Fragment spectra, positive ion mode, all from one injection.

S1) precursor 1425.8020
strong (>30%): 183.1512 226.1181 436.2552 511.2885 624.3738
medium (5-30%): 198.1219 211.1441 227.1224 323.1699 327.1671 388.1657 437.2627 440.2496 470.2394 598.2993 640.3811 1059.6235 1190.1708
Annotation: Unknown. RT = 306 s

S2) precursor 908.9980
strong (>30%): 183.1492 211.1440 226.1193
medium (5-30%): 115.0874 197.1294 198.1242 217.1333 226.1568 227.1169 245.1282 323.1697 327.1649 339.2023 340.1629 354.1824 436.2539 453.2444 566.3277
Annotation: Low-mass fragments fit 115.0874 C5H11N2O+. RT = 302 s

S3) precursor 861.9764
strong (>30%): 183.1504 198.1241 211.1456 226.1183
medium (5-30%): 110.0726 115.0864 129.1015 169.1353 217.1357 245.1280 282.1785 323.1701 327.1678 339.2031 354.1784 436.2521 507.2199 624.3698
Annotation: Low-mass fragments fit 115.0864 C5H11N2O+. RT = 300 s

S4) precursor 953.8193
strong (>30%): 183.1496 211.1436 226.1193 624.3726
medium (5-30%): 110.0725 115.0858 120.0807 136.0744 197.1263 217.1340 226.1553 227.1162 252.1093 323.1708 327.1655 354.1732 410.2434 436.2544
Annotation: Low-mass fragments fit 120.0807 C8H10N+, 115.0858 C5H11N2O+. RT = 303 s

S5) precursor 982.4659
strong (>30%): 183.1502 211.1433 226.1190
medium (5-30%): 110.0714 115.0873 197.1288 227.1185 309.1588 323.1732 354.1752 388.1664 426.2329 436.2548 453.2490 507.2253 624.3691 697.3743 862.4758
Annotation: Low-mass fragments fit 115.0873 C5H11N2O+. RT = 302 s

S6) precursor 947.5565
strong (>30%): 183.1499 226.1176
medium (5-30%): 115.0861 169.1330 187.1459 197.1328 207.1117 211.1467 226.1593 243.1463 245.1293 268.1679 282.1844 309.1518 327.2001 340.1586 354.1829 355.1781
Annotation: Low-mass fragments fit 115.0861 C5H11N2O+. RT = 320 s

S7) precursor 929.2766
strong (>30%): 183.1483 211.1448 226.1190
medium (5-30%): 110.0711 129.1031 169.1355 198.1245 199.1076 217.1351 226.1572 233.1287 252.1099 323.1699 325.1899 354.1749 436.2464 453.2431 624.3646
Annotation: Low-mass fragments fit 129.1031 C6H13N2O+, 110.0711 C5H8N3+. Often a marker: 110.0711 (histidine immonium); isomers are possible. RT = 300 s

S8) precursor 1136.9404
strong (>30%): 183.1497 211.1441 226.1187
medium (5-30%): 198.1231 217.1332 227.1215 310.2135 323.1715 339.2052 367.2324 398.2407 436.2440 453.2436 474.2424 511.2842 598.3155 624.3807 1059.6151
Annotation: Unknown. RT = 300 s

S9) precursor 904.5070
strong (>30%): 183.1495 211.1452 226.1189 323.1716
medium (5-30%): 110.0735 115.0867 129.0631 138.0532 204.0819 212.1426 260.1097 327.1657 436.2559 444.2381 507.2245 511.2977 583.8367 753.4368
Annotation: Low-mass fragments fit 115.0867 C5H11N2O+. RT = 298 s

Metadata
Species: Homo sapiens
MS platform: maXis
Sample: material: breast milk; method: positive ESI, C18 RP-UPLC, maXis Impact, 5 uL injection; clinical group: healthy; extract: methanol-water (4:1)
Accession: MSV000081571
